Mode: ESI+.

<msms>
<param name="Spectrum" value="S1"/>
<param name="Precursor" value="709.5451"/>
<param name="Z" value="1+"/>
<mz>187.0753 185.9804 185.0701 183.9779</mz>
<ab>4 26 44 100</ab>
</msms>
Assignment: Best ion formula, uncertain: C37H78N2O8P+. Observed at 2988 s.

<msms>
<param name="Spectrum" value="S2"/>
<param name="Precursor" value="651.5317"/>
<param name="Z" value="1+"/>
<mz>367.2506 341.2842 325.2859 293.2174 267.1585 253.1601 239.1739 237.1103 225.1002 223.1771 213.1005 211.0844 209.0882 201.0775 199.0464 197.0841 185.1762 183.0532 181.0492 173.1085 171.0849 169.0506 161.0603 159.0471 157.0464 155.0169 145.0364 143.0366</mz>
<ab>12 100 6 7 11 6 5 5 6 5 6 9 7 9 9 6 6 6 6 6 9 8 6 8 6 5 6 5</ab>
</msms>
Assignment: C43H71O4+; most likely C43H72O5 as [M+H-H2O]+. No structure assigned. This scan alone may not settle the call. Observed at 3022 s.

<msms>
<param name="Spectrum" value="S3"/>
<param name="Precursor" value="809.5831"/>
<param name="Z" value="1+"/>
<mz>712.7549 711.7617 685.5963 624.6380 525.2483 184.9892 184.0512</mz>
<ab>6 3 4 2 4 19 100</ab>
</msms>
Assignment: A weak lead: PC 38:5, C46H82NO8P, [M+H]+. The selected precursor is its M+1 isotope peak. Observed at 3104 s.

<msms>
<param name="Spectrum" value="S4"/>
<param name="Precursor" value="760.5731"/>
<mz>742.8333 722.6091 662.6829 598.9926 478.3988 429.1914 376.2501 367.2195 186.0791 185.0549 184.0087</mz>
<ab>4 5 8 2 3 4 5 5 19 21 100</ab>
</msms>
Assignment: Best ion formula, uncertain: C42H81NO8P+. The selected precursor is its M+2 isotope peak. Observed at 3186 s.

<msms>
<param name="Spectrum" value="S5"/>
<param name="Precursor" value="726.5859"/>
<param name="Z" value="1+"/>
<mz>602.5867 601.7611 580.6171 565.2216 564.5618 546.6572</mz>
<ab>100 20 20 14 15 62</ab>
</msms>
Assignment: Best ion formula, uncertain: C42H80NO8+. This scan alone may not settle the call. Observed at 3271 s.

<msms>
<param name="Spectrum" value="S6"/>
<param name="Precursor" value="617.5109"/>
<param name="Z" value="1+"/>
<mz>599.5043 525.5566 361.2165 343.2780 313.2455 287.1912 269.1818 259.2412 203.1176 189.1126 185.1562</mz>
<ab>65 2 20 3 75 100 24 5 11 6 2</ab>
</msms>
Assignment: C39H69O5+; most likely C39H68O5 as [M+H]+. No structure assigned. Some main peaks are unassigned, so the spectrum may be mixed. Observed at 3516 s.

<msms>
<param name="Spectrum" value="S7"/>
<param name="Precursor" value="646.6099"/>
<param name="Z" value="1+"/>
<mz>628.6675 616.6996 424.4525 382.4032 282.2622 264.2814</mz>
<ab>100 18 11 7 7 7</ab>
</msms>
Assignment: Ion formula C42H80NO3+; adduct and structure open. This scan alone may not settle the call. Some main peaks are unassigned, so the spectrum may be mixed. Observed at 3607 s.

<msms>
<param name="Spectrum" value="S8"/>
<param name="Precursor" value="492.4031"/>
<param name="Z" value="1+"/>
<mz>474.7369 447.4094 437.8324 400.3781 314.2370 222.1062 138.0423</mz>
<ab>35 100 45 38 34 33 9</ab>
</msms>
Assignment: Best ion formula, uncertain: C30H54NO4+. This scan alone may not settle the call. Observed at 3647 s.

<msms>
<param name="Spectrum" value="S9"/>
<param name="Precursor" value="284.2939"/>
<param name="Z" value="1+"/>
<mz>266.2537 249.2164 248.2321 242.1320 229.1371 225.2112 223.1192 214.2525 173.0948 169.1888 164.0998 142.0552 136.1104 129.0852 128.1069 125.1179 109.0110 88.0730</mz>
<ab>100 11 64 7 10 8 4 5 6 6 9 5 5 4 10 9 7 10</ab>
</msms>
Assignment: Best ion formula, uncertain: C18H38NO+. Observed at 3649 s.

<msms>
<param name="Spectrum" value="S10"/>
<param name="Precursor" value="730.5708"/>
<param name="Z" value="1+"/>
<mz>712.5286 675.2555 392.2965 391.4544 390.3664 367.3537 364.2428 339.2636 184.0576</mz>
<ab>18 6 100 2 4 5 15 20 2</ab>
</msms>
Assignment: Ion formula C41H81NO7P+; adduct and structure open. This scan alone may not settle the call. Observed at 3709 s.

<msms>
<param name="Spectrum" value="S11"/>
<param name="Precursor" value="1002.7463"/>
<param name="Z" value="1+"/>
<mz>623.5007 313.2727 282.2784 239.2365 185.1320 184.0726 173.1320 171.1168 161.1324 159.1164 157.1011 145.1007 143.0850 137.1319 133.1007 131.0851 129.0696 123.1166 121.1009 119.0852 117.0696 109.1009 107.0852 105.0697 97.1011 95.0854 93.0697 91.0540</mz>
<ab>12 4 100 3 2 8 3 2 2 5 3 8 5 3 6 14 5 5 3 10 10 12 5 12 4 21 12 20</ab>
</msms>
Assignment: Small ions: 131.0851 C10H11+, 109.1009 C8H13+, 95.0854 C7H11+, 93.0697 C7H9+, 91.0540 C7H7+. Possible markers: 91.0540 (benzyl or tropylium). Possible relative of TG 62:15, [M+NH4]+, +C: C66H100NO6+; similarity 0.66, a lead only. Observed at 3780 s.

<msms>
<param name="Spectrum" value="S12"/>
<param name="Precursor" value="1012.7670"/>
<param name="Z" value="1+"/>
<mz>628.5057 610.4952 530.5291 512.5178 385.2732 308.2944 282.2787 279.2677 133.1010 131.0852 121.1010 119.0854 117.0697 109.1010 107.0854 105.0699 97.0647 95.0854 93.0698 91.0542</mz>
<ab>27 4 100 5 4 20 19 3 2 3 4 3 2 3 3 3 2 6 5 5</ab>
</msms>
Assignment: Small ions: 95.0854 C7H11+, 93.0698 C7H9+. Observed at 3848 s.

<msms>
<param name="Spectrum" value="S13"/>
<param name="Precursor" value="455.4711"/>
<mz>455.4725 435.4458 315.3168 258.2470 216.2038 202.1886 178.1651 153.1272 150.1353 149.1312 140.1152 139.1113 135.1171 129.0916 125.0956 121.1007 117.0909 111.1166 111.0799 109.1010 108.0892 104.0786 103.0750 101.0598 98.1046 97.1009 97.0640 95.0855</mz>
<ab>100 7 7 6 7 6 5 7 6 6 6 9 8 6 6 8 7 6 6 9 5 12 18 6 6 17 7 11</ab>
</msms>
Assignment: Small ions: 139.1113 C9H15O+, 109.1010 C8H13+, 103.0750 C5H11O2+, 97.1009 C7H13+, 95.0855 C7H11+. Observed at 3961 s.

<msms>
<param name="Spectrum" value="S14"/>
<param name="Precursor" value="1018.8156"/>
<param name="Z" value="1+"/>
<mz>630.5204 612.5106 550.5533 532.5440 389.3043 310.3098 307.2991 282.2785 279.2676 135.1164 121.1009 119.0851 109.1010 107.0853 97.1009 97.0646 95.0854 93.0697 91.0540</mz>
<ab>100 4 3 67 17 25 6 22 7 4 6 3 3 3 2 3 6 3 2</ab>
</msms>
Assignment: Best ion formula, uncertain: C61H113NO8P+. Observed at 4000 s.

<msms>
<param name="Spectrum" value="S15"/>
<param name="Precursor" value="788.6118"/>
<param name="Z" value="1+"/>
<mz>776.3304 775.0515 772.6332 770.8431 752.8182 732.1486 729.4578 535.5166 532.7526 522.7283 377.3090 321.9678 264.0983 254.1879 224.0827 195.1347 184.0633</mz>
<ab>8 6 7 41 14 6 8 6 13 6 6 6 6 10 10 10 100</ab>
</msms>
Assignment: Best ion formula, uncertain: C44H87NO8P+. This scan alone may not settle the call. Observed at 4170 s.

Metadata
Sample origin: Mus musculus
Acquired on: LTQ Orbitrap Velos
Study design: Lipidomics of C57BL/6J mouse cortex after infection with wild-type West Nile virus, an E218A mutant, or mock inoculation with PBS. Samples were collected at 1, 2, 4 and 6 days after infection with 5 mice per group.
Run details: material: brain cortex; method: LC-MS/MS lipidomics, positive mode, C18 150 mm; strain: C57BL/6J; extract: MPLEx chloroform/methanol, lipid phase; treatment: West Nile virus E218A mutant; time: 4 days
Study: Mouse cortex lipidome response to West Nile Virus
